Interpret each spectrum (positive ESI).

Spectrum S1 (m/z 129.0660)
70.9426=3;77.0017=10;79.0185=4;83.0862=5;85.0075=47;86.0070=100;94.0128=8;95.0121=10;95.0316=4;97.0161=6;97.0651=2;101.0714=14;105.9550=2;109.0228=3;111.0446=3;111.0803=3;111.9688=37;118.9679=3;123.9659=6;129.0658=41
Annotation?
Mass differences fit CO to 101.0714. Ion formula probably C5H9N2O2+. This spectrum alone may not be enough to confirm it. Some main peaks are unassigned, so the spectrum may be mixed. Elutes at 10.4 min.

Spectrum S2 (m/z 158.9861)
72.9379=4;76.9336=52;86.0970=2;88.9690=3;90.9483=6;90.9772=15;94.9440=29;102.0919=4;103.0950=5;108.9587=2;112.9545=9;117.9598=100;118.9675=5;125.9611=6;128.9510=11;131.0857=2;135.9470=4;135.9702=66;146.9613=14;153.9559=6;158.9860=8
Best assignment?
Likely inorganic or metal-containing ion. Confidence 0.80. Elutes at 10.8 min.

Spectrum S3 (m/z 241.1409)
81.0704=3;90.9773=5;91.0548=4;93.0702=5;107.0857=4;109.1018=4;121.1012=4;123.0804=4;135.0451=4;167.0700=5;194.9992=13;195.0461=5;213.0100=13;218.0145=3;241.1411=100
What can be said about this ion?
Unknown. Elutes at 11.1 min.

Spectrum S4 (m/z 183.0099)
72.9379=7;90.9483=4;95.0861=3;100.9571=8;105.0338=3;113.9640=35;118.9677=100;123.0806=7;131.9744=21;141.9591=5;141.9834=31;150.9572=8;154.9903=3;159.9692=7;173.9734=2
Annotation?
Likely inorganic or metal-containing ion. Confidence 0.80. Elutes at 11.7 min.

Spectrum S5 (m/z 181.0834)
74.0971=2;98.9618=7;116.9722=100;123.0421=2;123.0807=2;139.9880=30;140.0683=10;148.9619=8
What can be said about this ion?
Ion formula probably C8H14NaO3+. May be an in-source fragment. Some main peaks are unassigned, so the spectrum may be mixed. Elutes at 11.8 min.

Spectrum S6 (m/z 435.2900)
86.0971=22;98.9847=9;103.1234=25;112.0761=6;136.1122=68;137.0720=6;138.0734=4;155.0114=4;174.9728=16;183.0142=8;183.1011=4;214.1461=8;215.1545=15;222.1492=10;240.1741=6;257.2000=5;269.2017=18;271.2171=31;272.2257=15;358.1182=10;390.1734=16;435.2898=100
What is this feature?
Unassigned. Elutes at 12.0 min.

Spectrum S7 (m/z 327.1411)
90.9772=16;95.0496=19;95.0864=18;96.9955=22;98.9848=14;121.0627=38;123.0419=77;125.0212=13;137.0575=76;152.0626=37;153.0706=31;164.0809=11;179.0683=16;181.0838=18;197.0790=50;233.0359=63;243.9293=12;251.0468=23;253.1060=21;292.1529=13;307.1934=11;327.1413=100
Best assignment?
Mass differences fit C6H10O4 to 181.0838. Ion formula probably C14H24NaO7+. This spectrum alone may not be enough to confirm it. Confidence 0.73. Elutes at 12.0 min.

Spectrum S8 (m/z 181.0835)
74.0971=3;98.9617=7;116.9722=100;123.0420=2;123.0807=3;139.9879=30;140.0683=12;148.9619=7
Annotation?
Ion formula probably C8H14NaO3+. This spectrum alone may not be enough to confirm it. Some main peaks are unassigned, so the spectrum may be mixed. Elutes at 12.2 min.

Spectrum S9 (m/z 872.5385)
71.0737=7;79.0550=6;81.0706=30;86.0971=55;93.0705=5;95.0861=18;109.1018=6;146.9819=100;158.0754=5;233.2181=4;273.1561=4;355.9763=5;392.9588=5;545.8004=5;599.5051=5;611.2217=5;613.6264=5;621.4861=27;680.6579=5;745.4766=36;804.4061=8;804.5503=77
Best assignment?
Unassigned. Elutes at 12.2 min.

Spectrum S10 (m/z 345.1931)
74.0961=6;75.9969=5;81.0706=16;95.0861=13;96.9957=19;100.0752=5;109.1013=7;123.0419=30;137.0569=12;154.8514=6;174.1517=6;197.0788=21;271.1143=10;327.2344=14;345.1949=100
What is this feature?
The ion is C21H26N2NaO+. Another ion of the same compound would help confirm this. Elutes at 12.3 min.

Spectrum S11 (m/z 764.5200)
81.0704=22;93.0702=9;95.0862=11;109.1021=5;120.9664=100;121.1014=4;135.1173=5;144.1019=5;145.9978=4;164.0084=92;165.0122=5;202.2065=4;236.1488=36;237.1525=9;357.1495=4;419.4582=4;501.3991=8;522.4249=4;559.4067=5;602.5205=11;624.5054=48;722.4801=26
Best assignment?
Peaks explained: 164.0084 C2H8NNaO4P+, 81.0704 C6H9+. The ion is C41H76NNaO8P+. Elutes at 12.8 min.

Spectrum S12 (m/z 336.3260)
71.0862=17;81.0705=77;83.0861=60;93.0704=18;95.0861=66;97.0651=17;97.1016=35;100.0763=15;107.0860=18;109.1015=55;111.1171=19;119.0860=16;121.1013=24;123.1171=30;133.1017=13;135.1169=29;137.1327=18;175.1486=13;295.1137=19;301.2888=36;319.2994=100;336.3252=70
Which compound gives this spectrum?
Unassigned. Elutes at 12.8 min.

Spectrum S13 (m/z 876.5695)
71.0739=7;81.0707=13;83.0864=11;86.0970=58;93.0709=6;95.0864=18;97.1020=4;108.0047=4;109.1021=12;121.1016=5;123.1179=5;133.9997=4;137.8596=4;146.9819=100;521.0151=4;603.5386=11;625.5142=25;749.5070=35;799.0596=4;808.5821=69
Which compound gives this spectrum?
Unknown. Elutes at 12.9 min.

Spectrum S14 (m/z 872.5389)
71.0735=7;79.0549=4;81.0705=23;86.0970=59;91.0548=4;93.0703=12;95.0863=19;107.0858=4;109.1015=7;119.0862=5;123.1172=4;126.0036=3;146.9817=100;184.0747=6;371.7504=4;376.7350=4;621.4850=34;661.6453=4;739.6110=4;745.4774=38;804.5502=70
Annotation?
Unknown. Elutes at 13.1 min.

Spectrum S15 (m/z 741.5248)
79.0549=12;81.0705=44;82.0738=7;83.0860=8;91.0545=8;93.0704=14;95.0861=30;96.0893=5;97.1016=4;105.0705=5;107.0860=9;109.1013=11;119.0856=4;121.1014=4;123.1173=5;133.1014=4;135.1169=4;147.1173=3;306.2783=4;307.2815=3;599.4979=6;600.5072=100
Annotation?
Mass differences fit C2H8NO4P to 600.5072. The ion is C41H75NO8P+. Class: Glycerophospholipids. What was isolated is the M+1 isotope of that ion. Confidence 0.95. Elutes at 13.3 min.

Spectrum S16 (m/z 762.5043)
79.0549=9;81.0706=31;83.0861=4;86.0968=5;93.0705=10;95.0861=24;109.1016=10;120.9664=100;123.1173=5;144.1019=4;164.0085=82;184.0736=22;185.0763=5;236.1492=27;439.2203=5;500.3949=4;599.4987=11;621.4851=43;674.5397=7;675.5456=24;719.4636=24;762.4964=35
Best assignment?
Peaks explained: 719.4636 C39H69NaO8P+, 164.0085 C2H8NNaO4P+, 109.1016 C8H13+, 95.0861 C7H11+, 93.0705 C7H9+, 81.0706 C6H9+. The ion is C41H74NNaO8P+. Elutes at 13.5 min.

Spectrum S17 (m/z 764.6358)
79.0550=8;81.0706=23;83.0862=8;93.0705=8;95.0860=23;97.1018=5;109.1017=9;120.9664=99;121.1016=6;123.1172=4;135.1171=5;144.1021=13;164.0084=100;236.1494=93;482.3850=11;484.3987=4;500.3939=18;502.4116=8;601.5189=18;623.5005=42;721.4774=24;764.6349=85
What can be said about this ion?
Not annotated. Elutes at 14.0 min.

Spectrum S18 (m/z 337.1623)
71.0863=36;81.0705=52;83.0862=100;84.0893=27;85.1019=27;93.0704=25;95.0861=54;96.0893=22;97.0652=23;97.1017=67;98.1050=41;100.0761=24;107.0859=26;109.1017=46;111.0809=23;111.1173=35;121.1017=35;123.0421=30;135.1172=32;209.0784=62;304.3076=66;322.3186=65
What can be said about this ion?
Ion formula probably C16H26NaO6+. This spectrum alone may not be enough to confirm it. Confidence 0.72. Elutes at 14.0 min.

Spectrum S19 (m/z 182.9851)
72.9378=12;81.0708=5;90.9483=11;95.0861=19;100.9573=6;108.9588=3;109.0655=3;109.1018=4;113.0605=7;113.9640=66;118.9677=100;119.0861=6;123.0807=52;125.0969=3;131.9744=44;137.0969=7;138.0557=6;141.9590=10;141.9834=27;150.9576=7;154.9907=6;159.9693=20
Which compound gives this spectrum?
Likely inorganic or metal-containing ion. Confidence 0.80. Elutes at 14.3 min.

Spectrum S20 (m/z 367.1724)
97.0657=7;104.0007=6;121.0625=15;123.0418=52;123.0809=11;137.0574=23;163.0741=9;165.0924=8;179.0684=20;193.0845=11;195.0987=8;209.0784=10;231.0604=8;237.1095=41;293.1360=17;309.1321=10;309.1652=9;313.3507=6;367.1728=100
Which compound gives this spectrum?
Likely formula C17H28O7 ([M+Na]+, ion C17H28NaO7+). Confidence 0.81. Elutes at 14.8 min.

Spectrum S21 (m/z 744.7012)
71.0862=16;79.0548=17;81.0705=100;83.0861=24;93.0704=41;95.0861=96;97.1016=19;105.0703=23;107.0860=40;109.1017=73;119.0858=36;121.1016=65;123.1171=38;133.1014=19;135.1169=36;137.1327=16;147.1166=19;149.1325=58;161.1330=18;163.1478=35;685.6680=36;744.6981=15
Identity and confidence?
Candidate ion formulas, none certain: C52H90NO+, score 0.61. The first would be C52H86O as [M+NH4]+. Under C52H90NO+: main product ions: 95.0861 C7H11+, 81.0705 C6H9+. Elutes at 14.8 min.

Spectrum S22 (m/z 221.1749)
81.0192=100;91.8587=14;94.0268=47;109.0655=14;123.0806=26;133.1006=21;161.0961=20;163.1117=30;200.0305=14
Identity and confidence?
No confident match or formula. Elutes at 14.9 min.

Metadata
MS platform: Q Exactive
Run type: blank
Title: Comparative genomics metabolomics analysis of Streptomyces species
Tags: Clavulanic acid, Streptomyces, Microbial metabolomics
